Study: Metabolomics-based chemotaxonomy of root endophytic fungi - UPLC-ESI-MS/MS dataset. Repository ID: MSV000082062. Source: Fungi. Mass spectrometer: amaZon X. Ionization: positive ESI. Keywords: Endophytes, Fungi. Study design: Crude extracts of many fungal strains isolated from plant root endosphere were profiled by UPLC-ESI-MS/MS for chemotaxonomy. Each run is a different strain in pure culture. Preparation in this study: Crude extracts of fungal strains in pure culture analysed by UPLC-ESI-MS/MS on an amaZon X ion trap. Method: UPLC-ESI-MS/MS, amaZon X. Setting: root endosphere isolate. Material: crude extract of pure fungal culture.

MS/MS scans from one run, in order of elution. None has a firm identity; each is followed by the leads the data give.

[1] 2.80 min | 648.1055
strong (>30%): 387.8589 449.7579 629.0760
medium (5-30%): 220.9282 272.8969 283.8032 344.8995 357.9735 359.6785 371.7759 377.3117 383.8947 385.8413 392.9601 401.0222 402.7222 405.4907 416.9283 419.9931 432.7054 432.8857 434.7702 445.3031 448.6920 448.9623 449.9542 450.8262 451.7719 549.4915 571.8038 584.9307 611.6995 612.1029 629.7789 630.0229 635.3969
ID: Likely inorganic or metal-containing ion. Confidence 0.65.

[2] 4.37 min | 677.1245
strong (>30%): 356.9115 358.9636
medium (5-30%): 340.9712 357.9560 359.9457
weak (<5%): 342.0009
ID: Likely inorganic or metal-containing ion. Confidence 0.65.

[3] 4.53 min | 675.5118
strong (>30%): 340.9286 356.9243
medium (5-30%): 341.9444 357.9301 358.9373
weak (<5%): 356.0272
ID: Likely inorganic or metal-containing ion. Confidence 0.65.

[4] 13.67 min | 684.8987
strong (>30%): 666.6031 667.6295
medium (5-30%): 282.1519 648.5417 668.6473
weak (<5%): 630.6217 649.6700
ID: Likely inorganic or metal-containing ion. Confidence 0.65.

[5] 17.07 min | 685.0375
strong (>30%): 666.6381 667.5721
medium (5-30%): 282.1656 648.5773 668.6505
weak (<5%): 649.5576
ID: Likely inorganic or metal-containing ion. Confidence 0.65.

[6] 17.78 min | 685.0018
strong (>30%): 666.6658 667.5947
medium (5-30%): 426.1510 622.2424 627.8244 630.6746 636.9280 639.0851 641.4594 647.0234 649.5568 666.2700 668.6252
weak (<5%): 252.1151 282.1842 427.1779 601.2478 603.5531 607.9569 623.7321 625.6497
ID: Likely inorganic or metal-containing ion. Confidence 0.65.
